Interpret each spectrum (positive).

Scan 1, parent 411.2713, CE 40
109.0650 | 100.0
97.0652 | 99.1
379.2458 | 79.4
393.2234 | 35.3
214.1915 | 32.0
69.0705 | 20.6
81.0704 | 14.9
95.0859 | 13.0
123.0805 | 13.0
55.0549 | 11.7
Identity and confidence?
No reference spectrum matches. No formula scored well. Losses from the precursor: CH4O to 379.2458. Small ions: 109.0650 C7H9O+, 97.0652 C6H9O+, 95.0859 C7H11+, 81.0704 C6H9+, 69.0705 C5H9+, 55.0549 C4H7+. The spectrum may be mixed. Retention 6.3 min.

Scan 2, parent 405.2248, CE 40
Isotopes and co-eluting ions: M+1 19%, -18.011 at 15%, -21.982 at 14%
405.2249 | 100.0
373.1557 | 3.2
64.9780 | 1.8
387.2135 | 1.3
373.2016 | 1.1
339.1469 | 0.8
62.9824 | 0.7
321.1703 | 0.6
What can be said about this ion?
Ion C21H34NaO6+, likely [M+Na]+ of C21H34O6; structure open. Retention 6.3 min.

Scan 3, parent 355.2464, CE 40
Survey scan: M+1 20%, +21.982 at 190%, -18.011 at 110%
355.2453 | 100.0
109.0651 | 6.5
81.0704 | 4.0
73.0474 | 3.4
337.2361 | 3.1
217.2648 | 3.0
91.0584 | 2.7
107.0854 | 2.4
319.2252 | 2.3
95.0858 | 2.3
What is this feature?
Ion C18H36NaO5+, likely [M+Na]+ of C18H36O5; structure open. Retention 6.3 min.
Assigned peaks: 81.0704 = C6H9+; 95.0858 = C7H11+; 107.0854 = C8H11+; 109.0651 = C7H9O+; 337.2361 = C18H34NaO4+ (loss of H2O); 355.2453 = precursor

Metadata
Organism or sample type: Triticum aestivum
Acquired on: Thermo Q Exactive HF-X Orbitrap
Method: positive polarity, C18
Material: grain
Extract: 80% methanol
Strain: Zhengmai 7698
Sample: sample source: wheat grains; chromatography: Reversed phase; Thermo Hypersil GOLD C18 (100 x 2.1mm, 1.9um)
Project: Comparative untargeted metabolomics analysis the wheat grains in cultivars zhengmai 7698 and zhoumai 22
